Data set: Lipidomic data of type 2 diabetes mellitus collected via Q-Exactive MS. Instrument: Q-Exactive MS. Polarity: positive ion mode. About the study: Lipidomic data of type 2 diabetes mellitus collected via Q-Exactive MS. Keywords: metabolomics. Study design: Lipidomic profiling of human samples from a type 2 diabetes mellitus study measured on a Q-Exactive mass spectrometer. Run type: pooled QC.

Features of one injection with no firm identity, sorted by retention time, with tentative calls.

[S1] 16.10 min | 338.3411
57.071 : 19 C4H9+ | 67.055 : 16 C5H7+ | 69.071 : 42 C5H9+ | 71.086 : 15 C5H11+ | 81.070 : 21 C6H9+ | 83.086 : 35 C6H11+ | 95.086 : 26 C7H11+ | 97.102 : 23 C7H13+ | 109.101 : 14 C8H13+ | 114.091 : 11 C6H12NO+ | 121.102 : 14 C9H13+ | 135.116 : 11 C10H15+ | 321.315 : 19 | 338.341 : 100 C22H44NO+ (precursor)
Interpretation: Likely formula C22H43NO ([M+H]+, ion C22H44NO+). Class: Fatty Acyls. (p = 0.92)

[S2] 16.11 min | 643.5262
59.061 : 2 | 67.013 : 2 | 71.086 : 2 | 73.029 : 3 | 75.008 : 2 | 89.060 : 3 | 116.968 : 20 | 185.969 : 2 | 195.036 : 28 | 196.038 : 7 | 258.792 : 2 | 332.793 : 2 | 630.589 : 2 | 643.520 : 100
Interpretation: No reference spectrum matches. Formula: undetermined. Low-mass fragments fit 89.060 C4H9O2+, 75.008 C2H3O3+, 73.029 C3H5O2+, 71.086 C5H11+, 59.061 C2H7N2+.

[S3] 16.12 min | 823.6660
69.071 : 6 C5H9+ | 71.074 : 9 | 86.097 : 88 C5H12N+ | 92.024 : 5 | 95.086 : 4 C7H11+ | 125.000 : 8 | 146.982 : 68 C2H5NaO4P+ | 184.073 : 77 | 600.610 : 4 C41H78NO+ | 640.600 : 89 | 641.605 : 18 | 764.592 : 36 | 765.594 : 7 | 823.664 : 100 C46H93N2NaO6P+ (precursor)
Interpretation: Ion formula C46H93N2NaO6P+; adduct and structure open. Class: Sphingolipids. (p = 0.98)
